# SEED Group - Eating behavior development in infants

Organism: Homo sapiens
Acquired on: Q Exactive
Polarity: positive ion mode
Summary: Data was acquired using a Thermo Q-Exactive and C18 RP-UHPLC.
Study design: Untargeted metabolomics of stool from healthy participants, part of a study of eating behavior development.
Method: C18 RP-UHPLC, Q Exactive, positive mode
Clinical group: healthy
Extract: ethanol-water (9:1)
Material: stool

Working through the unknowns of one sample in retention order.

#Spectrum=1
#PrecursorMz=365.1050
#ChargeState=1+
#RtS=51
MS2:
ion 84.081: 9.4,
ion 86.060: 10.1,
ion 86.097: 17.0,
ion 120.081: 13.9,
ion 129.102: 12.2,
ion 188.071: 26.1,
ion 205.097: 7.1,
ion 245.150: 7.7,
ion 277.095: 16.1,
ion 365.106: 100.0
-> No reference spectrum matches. No confident formula. By mass alone: 129.102 C6H13N2O+, 120.081 C8H10N+, 86.097 C5H12N+, 86.060 C4H8NO+, 84.081 C5H10N+.

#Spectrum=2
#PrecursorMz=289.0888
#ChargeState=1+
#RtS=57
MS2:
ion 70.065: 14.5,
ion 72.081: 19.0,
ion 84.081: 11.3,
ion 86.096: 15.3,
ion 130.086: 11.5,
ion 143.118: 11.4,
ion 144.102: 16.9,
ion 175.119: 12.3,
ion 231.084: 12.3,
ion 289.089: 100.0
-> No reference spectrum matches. No confident formula. By mass alone: 130.086 C6H12NO2+, 86.096 C5H12N+, 84.081 C5H10N+, 72.081 C4H10N+, 70.065 C4H8N+.

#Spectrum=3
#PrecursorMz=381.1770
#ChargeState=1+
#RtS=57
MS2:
ion 60.045: 32.5 C2H6NO+,
ion 72.081: 33.0 C4H10N+,
ion 74.060: 35.3 C3H8NO+,
ion 84.081: 38.0 C5H10N+,
ion 86.096: 59.2 C5H12N+,
ion 120.081: 68.4 C8H10N+,
ion 129.102: 93.2 C6H13N2O+,
ion 166.086: 37.6 C9H12NO2+,
ion 173.129: 36.3 C8H17N2O2+,
ion 187.180: 100.0
-> Ion C17H25N4O6+, likely [M+H]+ of C17H24N4O6; structure open. This scan alone may not settle the call. Confidence 0.76.

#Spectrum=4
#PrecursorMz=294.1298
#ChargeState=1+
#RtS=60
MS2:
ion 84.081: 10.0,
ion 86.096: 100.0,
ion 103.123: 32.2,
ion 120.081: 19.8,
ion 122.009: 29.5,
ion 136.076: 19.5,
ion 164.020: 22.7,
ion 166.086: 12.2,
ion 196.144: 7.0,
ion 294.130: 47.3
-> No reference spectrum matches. Candidate ion formulas, none certain: C11H24N3O2S2+, score 0.69; C10H20N3O7+, score 0.11. The first would be C11H23N3O2S2 as [M+H]+. Under C11H24N3O2S2+: fragment formulas: 196.144 C10H18N3O+, 164.020 C5H10NOS2+, 136.076 C8H10NO+, 122.009 C3H8NS2+, 120.081 C8H10N+, 103.123 C5H15N2+, 86.096 C5H12N+, 84.081 C5H10N+.

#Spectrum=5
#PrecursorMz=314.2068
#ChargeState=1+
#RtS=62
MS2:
ion 87.044: 18.9 C4H7O2+,
ion 89.060: 49.2,
ion 103.039: 67.4 C4H7O3+,
ion 110.071: 46.9 C5H8N3+,
ion 131.070: 14.1 C6H11O3+,
ion 133.086: 21.1,
ion 156.077: 17.6 C6H10N3O2+,
ion 268.201: 29.7 C14H26N3O2+,
ion 297.154: 16.6,
ion 314.207: 100.0 precursor
-> Ion formula probably C15H28N3O4+. Confidence 0.50.

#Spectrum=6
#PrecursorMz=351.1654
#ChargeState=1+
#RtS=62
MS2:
ion 72.081: 44.6 C4H10N+,
ion 84.081: 100.0 C5H10N+,
ion 86.096: 29.7 C5H12N+,
ion 120.081: 92.7 C8H10N+,
ion 129.102: 24.9 C6H13N2O+,
ion 130.086: 26.1 C6H12NO2+,
ion 141.066: 28.7 C6H9N2O2+,
ion 143.118: 41.3 C7H15N2O+,
ion 166.086: 65.6 C9H12NO2+,
ion 222.149: 34.7 C13H20NO2+
-> Likely Gln-Gly-Phe, NC(=O)CCC(N)C(=O)NCC(=O)NC(Cc1ccccc1)C(=O)O or a close isomer (C16H22N4O5, [M+H]+). Confidence 0.72.
Candidates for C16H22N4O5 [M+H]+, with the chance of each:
  Gln-Gly-Phe, NC(=O)CCC(N)C(=O)NCC(=O)NC(Cc1ccccc1)C(=O)O (0.72)
  not listed (0.28)

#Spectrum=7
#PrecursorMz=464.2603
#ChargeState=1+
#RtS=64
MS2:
ion 70.065: 48.7 C4H8N+,
ion 86.096: 71.4 C5H12N+,
ion 164.107: 54.5 C10H14NO+,
ion 194.117: 27.6 C11H16NO2+,
ion 212.128: 45.5 C11H18NO3+,
ion 230.139: 60.2 C11H20NO4+,
ion 277.191: 100.0,
ion 305.185: 30.1 C17H25N2O3+,
ion 380.218: 87.8 C19H30N3O5+,
ion 410.229: 27.9 C20H32N3O6+
-> Ion C20H38N3O9+, likely [M+H]+ of C20H37N3O9; structure open. Confidence 0.94.
Candidates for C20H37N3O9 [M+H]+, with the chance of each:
  CC(C)CC(NCC(=O)C(O)C(O)C(O)CO)C(=O)NC(CC(C)C)C(=O)NCC(=O)O (in silico) (0.11)
  not listed (0.89)

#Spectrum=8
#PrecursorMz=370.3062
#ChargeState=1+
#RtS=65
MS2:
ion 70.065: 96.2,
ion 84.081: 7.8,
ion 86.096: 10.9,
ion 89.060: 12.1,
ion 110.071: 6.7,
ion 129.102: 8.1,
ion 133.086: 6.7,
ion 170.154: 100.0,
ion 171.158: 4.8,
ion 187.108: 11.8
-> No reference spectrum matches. Candidate ion formulas, none certain: C20H40N3O3+, score 0.56. The first would be C20H39N3O3 as [M+H]+. Under C20H40N3O3+: fragments: 187.108 C8H15N2O3+, 170.154 C10H20NO+, 129.102 C6H13N2O+, 110.071 C5H8N3+, 86.096 C5H12N+, 84.081 C5H10N+, 70.065 C4H8N+.

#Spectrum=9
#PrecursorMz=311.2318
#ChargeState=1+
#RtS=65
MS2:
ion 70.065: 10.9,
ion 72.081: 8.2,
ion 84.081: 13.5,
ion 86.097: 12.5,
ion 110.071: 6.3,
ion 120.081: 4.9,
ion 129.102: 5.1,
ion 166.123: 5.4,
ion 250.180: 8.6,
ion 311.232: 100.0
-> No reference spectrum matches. Candidate ion formulas, none certain: C17H31N2O3+, score 0.15. By mass alone: 166.123 C10H16NO+, 129.102 C6H13N2O+, 120.081 C8H10N+, 110.071 C5H8N3+, 86.097 C5H12N+, 84.081 C5H10N+, 72.081 C4H10N+, 70.065 C4H8N+.

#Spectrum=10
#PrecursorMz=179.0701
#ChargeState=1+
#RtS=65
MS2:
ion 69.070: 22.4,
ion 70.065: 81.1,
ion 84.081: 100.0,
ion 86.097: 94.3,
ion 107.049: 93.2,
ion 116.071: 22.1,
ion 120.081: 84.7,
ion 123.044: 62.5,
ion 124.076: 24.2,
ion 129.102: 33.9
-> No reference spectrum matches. No confident formula. By mass alone: 123.044 C7H7O2+, 116.071 C5H10NO2+, 107.049 C7H7O+, 70.065 C4H8N+, 69.070 C5H9+.

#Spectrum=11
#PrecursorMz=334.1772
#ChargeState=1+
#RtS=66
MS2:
ion 70.065: 34.9 C4H8N+,
ion 84.081: 31.3 C5H10N+,
ion 86.097: 100.0 C5H12N+,
ion 104.053: 27.1 C4H10NS+,
ion 169.134: 25.2 C9H17N2O+,
ion 175.087: 50.2 C10H11N2O+,
ion 188.071: 25.0,
ion 217.137: 54.8 C10H21N2OS+,
ion 221.092: 73.0,
ion 233.070: 40.2
-> Ion C14H28N3O4S+, likely [M+H]+ of C14H27N3O4S; structure open. Confidence 0.72.

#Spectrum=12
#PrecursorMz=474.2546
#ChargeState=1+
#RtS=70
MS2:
ion 70.065: 58.1 C4H8N+,
ion 72.081: 79.4 C4H10N+,
ion 84.081: 45.8 C5H10N+,
ion 85.028: 14.0 C4H5O2+,
ion 86.096: 100.0 C5H12N+,
ion 110.071: 15.4 C5H8N3+,
ion 116.070: 12.6 C5H10NO2+,
ion 129.102: 73.1 C6H13N2O+,
ion 169.097: 12.8 C8H13N2O2+,
ion 229.154: 12.8 C11H21N2O3+
-> Ion C20H36N5O8+, likely [M+H]+ of C20H35N5O8; structure open. Confidence 0.73.

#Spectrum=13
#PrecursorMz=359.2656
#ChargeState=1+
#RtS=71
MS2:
ion 70.065: 26.0 C4H8N+,
ion 72.081: 37.5 C4H10N+,
ion 84.081: 59.7 C5H10N+,
ion 86.096: 63.8 C5H12N+,
ion 118.086: 25.5 C5H12NO2+,
ion 129.102: 100.0 C6H13N2O+,
ion 132.102: 19.0 C6H14NO2+,
ion 183.113: 15.1 C9H15N2O2+,
ion 197.128: 19.8 C10H17N2O2+,
ion 359.266: 14.9 precursor
-> Ion C17H35N4O4+, likely [M+H]+ of C17H34N4O4; structure open. Confidence 0.79.
Candidates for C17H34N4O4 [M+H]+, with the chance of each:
  Lys-Val-Ile, CCC(C)C(NC(=O)C(NC(=O)C(N)CCCCN)C(C)C)C(=O)O (0.30)
  Lys-Ile-Val, CCC(C)C(NC(=O)C(N)CCCCN)C(=O)NC(C(=O)O)C(C)C (0.11)
  Ile-Lys-Val, CCC(C)C(N)C(=O)NC(CCCCN)C(=O)NC(C(=O)O)C(C)C (0.06)
  Lys-Val-Leu, CC(C)CC(NC(=O)C(NC(=O)C(N)CCCCN)C(C)C)C(=O)O (0.04)
  not listed (0.49)

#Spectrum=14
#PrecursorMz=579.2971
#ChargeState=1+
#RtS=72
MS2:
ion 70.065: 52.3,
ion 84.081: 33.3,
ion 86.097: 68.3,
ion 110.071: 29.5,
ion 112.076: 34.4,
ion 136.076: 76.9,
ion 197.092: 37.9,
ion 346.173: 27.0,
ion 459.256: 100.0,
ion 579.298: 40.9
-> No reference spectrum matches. No confident formula. By mass alone: 136.076 C8H10NO+, 112.076 C6H10NO+, 110.071 C5H8N3+, 86.097 C5H12N+, 84.081 C5H10N+, 70.065 C4H8N+.

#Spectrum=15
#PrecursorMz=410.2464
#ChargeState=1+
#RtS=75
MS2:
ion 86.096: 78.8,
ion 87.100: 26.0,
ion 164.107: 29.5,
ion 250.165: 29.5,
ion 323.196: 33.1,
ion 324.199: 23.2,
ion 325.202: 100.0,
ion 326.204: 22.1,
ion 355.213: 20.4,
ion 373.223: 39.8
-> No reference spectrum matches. No confident formula. By mass alone: 164.107 C10H14NO+, 86.096 C5H12N+.

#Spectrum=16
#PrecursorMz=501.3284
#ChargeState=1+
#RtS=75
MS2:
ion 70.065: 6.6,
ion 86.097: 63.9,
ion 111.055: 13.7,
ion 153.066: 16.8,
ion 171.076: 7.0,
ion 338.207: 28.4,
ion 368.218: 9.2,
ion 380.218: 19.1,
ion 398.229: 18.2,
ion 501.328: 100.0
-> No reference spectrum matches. Candidate ion formulas, none certain: C24H45N4O7+, score 0.40. By mass alone: 171.076 C7H11N2O3+, 153.066 C7H9N2O2+, 111.055 C5H7N2O+, 86.097 C5H12N+, 70.065 C4H8N+.

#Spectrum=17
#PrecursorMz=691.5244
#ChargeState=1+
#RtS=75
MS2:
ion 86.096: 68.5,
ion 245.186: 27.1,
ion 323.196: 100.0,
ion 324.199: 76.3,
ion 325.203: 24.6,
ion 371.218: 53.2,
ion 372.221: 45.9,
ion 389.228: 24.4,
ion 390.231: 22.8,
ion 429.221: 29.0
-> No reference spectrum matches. No confident formula. By mass alone: 86.096 C5H12N+.

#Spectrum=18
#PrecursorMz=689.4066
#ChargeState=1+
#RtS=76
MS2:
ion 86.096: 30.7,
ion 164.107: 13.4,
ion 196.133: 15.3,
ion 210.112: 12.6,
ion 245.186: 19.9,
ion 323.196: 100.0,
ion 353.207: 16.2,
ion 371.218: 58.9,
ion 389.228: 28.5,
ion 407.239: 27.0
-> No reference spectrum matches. No confident formula. By mass alone: 164.107 C10H14NO+, 86.096 C5H12N+.

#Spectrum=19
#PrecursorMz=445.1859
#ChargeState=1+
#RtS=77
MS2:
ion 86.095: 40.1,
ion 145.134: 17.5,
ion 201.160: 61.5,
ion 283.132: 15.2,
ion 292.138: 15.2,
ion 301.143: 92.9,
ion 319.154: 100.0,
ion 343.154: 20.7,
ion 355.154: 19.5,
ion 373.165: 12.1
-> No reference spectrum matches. No confident formula. By mass alone: 145.134 C7H17N2O+.

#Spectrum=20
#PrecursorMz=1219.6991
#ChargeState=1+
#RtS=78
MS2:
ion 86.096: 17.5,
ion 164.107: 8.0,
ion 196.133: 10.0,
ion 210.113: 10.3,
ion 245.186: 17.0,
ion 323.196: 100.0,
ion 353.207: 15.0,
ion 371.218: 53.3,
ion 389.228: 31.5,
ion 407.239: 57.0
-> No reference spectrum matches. No confident formula. By mass alone: 164.107 C10H14NO+, 86.096 C5H12N+.

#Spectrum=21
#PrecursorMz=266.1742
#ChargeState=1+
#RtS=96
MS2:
ion 72.081: 15.2 C4H10N+,
ion 86.097: 4.3 C5H12N+,
ion 120.081: 7.7 C8H10N+,
ion 121.084: 1.8,
ion 130.050: 2.9 C5H8NO3+,
ion 166.086: 2.4 C9H12NO2+,
ion 176.143: 2.4 C12H18N+,
ion 204.138: 13.2 C13H18NO+,
ion 222.149: 2.2 C13H20NO2+,
ion 266.175: 100.0 precursor
-> Ion formula probably C15H24NO3+. Confidence 0.70.

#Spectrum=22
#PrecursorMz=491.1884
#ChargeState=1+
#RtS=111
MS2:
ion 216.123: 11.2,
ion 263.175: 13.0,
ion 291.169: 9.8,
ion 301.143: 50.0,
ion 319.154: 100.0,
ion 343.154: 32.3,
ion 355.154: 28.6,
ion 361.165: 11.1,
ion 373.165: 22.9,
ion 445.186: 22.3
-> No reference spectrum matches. No confident formula.

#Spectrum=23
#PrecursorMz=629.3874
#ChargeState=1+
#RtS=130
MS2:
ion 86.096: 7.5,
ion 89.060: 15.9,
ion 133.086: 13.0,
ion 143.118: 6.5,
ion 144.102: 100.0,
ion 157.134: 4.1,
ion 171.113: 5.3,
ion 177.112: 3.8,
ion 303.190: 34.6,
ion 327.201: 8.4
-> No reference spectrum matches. No confident formula. By mass alone: 171.113 C8H15N2O2+, 144.102 C7H14NO2+, 143.118 C7H15N2O+, 89.060 C4H9O2+, 86.096 C5H12N+.

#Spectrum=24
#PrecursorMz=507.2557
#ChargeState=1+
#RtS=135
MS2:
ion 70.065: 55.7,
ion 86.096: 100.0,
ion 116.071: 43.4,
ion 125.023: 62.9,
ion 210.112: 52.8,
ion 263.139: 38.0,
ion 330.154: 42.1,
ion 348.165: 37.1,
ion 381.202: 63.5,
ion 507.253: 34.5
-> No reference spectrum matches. No confident formula. By mass alone: 125.023 C6H5O3+, 116.071 C5H10NO2+, 86.096 C5H12N+, 70.065 C4H8N+.

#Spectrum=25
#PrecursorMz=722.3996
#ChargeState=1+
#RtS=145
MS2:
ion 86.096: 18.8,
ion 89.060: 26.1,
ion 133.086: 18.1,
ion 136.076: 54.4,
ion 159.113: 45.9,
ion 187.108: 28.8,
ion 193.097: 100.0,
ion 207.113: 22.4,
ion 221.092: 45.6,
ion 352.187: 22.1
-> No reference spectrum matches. Candidate ion formulas, none certain: C40H56N3O9+, score 0.08. By mass alone: 159.113 C7H15N2O2+, 136.076 C8H10NO+, 89.060 C4H9O2+, 86.096 C5H12N+.

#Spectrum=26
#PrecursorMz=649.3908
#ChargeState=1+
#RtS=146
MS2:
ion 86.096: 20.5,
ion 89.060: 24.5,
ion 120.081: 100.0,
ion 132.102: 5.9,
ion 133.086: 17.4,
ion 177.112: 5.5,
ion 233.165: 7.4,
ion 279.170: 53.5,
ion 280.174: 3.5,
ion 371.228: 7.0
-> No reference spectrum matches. No confident formula. By mass alone: 132.102 C6H14NO2+, 120.081 C8H10N+, 89.060 C4H9O2+, 86.096 C5H12N+.

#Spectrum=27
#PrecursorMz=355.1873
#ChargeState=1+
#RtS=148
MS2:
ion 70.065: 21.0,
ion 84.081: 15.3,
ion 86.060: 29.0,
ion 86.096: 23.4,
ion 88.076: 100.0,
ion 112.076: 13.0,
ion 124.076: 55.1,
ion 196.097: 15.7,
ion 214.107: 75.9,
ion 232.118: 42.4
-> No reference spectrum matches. Candidate ion formulas, none certain: C17H27N2O6+, score 0.09. By mass alone: 124.076 C7H10NO+, 112.076 C6H10NO+, 88.076 C4H10NO+, 86.096 C5H12N+, 86.060 C4H8NO+, 84.081 C5H10N+, 70.065 C4H8N+.

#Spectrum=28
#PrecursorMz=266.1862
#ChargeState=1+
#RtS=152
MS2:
ion 70.065: 8.0 C4H8N+,
ion 72.081: 15.5 C4H10N+,
ion 84.081: 13.5 C5H10N+,
ion 86.097: 56.5 C5H12N+,
ion 89.060: 8.2,
ion 120.081: 14.3 C8H10N+,
ion 139.087: 9.9 C7H11N2O+,
ion 207.149: 22.7 C12H19N2O+,
ion 224.176: 13.4 C12H22N3O+,
ion 266.187: 100.0 precursor
-> Ion formula probably C14H24N3O2+. This ion alone may not settle the call. Confidence 0.73.

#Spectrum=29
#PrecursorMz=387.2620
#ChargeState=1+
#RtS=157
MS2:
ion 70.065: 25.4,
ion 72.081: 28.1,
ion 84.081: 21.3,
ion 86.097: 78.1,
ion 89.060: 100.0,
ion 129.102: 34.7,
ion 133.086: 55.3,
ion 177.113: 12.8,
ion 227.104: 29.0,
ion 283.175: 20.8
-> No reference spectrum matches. No confident formula. By mass alone: 129.102 C6H13N2O+, 89.060 C4H9O2+, 86.097 C5H12N+, 84.081 C5H10N+, 72.081 C4H10N+, 70.065 C4H8N+.

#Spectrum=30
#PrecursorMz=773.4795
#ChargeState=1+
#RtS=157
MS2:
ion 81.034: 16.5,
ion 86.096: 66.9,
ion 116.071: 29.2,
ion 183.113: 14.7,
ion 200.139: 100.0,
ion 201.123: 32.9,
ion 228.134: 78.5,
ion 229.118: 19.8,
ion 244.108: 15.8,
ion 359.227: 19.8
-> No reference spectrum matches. No confident formula. By mass alone: 116.071 C5H10NO2+, 86.096 C5H12N+, 81.034 C5H5O+.
